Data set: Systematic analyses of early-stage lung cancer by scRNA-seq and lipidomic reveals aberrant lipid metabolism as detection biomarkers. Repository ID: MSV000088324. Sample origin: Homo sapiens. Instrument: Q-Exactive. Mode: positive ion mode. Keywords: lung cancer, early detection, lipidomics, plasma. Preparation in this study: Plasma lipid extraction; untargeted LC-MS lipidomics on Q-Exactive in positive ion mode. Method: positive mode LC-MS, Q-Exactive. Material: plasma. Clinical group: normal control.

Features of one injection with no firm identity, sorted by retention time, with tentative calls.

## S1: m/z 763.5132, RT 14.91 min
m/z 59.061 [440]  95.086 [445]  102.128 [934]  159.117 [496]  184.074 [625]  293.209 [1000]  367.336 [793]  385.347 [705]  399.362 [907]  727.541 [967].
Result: Mass differences fit HCl to 727.541. Low-mass fragments fit 102.128 C6H16N+, 95.086 C7H11+, 59.061 C2H7N2+.

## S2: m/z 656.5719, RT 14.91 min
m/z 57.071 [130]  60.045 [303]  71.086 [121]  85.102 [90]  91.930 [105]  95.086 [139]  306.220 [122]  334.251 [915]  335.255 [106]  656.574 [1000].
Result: Low-mass fragments fit 95.086 C7H11+, 85.102 C6H13+, 71.086 C5H11+, 60.045 C2H6NO+, 57.071 C4H9+.

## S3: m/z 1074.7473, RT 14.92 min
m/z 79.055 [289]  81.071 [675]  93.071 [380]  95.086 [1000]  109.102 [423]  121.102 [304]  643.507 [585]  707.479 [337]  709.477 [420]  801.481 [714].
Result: Low-mass fragments fit 109.102 C8H13+, 95.086 C7H11+, 93.071 C7H9+, 81.071 C6H9+, 79.055 C6H7+.

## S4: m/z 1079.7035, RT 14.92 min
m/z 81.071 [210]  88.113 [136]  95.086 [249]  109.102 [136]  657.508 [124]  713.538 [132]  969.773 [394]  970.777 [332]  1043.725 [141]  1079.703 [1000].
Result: Mass differences fit HCl to 1043.725. Low-mass fragments fit 109.102 C8H13+, 95.086 C7H11+, 88.113 C5H14N+, 81.071 C6H9+.

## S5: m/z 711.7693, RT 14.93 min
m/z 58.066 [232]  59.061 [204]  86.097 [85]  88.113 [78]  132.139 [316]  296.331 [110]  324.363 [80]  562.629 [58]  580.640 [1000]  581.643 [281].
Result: Low-mass fragments fit 132.139 C7H18NO+, 88.113 C5H14N+, 86.097 C5H12N+, 59.061 C2H7N2+, 58.066 C3H8N+.

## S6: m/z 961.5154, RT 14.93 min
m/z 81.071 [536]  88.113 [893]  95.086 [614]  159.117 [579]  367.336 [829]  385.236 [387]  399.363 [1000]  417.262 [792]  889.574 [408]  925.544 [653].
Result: Mass differences fit HCl to 925.544. Low-mass fragments fit 95.086 C7H11+, 88.113 C5H14N+, 81.071 C6H9+.

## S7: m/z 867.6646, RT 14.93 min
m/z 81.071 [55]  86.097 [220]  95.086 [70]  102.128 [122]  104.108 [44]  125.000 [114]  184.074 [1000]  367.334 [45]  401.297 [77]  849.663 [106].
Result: Mass differences fit H2O to 849.663. Low-mass fragments fit 102.128 C6H16N+, 95.086 C7H11+, 86.097 C5H12N+, 81.071 C6H9+.

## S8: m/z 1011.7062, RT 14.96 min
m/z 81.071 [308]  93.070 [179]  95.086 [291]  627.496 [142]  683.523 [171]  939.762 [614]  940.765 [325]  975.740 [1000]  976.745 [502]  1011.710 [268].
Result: Mass differences fit HCl to 975.740. Low-mass fragments fit 95.086 C7H11+, 93.070 C7H9+, 81.071 C6H9+.

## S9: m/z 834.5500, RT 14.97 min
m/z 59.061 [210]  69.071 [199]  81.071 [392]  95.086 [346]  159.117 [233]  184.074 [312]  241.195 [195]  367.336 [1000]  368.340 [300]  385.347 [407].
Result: Low-mass fragments fit 95.086 C7H11+, 81.071 C6H9+, 69.071 C5H9+, 59.061 C2H7N2+.

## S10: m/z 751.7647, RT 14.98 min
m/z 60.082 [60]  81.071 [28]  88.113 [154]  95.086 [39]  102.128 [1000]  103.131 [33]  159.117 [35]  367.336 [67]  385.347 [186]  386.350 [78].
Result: Formula candidates: C48H99N2O3+, score 0.18. Low-mass fragments fit 102.128 C6H16N+, 88.113 C5H14N+, 60.082 C3H10N+.

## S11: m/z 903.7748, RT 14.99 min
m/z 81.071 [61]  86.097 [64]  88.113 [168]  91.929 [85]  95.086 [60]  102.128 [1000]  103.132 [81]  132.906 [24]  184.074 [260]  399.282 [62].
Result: Tentative composition C55H103N2O7+. This ion alone may not settle the call. Confidence 0.68.
Annotated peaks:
81.071 C6H9+
86.097 C5H12N+
88.113 C5H14N+
95.086 C7H11+
102.128 C6H16N+
399.282 C28H35N2+

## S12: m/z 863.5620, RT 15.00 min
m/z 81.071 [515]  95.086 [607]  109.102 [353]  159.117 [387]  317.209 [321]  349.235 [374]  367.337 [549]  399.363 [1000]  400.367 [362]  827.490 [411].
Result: Low-mass fragments fit 109.102 C8H13+, 95.086 C7H11+, 81.071 C6H9+.

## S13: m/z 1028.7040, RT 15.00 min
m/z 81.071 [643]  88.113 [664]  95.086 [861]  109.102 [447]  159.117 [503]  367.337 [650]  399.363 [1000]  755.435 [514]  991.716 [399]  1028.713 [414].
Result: Low-mass fragments fit 109.102 C8H13+, 95.086 C7H11+, 88.113 C5H14N+, 81.071 C6H9+.

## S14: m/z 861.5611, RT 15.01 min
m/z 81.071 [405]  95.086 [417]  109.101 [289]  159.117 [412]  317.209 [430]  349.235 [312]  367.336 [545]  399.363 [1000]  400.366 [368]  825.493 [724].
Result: Low-mass fragments fit 95.086 C7H11+, 81.071 C6H9+.

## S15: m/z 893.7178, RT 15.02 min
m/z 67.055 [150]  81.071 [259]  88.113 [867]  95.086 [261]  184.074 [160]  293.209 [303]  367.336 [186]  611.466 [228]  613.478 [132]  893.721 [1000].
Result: Tentative composition C55H98NaO7+. Confidence 0.86.
Annotated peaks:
67.055 C5H7+
81.071 C6H9+
95.086 C7H11+
293.209 C16H30NaO3+
613.478 C37H66NaO5+
893.721 C55H98NaO7+ (precursor)
